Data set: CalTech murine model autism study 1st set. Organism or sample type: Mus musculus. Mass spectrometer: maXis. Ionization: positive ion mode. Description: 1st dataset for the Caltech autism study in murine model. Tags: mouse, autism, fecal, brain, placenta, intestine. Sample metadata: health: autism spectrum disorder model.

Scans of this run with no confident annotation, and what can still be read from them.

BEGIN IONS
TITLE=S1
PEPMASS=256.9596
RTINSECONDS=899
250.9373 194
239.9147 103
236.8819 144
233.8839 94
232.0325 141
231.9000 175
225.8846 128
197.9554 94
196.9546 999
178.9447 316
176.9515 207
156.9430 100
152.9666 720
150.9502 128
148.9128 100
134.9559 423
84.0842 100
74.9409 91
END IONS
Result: Reads as inorganic or metal-containing ion. A better scan would help confirm this.

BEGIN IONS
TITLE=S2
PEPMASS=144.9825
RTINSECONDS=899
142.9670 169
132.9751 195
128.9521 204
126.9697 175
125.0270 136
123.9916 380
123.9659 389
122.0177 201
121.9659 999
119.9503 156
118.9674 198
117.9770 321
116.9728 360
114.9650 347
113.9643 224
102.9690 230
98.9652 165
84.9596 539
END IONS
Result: Best ion formula, uncertain: C5H2N2NaS+. Some main peaks are unassigned, so the spectrum may be mixed.

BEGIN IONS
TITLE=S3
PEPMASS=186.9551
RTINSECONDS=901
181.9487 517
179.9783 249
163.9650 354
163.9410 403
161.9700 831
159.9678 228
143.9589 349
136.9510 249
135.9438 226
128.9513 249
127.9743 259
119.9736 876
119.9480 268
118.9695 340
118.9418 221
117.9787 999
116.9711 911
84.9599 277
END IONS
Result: Reads as inorganic or metal-containing ion. A better scan would help confirm this.

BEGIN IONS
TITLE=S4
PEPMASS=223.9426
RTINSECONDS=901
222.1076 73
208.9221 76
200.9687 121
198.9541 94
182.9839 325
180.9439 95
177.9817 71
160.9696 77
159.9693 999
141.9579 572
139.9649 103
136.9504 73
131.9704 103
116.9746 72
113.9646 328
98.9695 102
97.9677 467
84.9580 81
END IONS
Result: Reads as inorganic or metal-containing ion.

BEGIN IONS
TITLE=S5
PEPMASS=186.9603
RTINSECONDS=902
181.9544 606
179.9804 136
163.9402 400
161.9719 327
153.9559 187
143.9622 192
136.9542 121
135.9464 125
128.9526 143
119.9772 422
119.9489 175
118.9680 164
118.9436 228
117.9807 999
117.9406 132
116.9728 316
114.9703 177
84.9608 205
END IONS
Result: Reads as inorganic or metal-containing ion.

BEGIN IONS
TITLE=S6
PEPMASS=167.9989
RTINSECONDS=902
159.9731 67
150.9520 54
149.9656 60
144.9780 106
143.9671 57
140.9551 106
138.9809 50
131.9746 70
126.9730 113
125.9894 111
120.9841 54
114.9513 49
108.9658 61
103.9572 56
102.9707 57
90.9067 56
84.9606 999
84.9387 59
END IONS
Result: Reads as inorganic or metal-containing ion. A better scan would help confirm this.
